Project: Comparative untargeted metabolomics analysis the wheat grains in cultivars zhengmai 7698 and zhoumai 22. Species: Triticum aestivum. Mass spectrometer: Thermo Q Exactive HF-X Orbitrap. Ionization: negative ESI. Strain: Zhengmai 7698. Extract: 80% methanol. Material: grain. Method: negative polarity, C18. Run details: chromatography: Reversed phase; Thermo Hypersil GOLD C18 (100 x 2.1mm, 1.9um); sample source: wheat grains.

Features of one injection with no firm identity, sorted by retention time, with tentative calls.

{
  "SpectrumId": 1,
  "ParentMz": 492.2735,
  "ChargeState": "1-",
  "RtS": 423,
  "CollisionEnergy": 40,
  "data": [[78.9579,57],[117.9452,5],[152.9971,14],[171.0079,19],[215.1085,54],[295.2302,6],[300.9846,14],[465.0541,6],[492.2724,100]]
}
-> Best ion formula, uncertain: C23H43NO8P-. (p = 0.55) The spectrum may be mixed.
Assigned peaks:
  78.9579 O3P-
  492.2724 precursor
Possible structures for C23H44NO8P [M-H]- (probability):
  22% CCCCCCC=CCCCCCCCC(=O)NCCOP(=O)(O)OCC(O)COC(C)=O
  6% CCCC=CCCCCCCCC(=O)NCCOP(=O)(O)OCC(O)COC(=O)CCCC
  5% CCCCC=CCCCCCCCC(=O)NCCOP(=O)(O)OCC(O)COC(=O)CCC
  4% CCCCCC=CCCCCCCCC(=O)NCCOP(=O)(O)OCC(O)COC(=O)CC
  4% CCCCC=CCCCCCCCC(=O)OCC(O)COP(=O)(O)OCCNC(=O)CCC
  59% none of these

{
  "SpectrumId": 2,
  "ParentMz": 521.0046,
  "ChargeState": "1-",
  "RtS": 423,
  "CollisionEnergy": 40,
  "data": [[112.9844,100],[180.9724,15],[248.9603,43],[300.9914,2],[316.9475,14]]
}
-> Likely inorganic or metal-containing ion. (p = 0.80) The spectrum may be mixed.

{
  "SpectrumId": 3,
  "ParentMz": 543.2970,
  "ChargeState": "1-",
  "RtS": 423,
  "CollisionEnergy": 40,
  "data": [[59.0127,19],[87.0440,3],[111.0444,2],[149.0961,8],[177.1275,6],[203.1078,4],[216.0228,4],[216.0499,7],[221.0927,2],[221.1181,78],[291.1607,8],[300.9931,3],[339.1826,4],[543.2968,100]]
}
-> Unassigned.
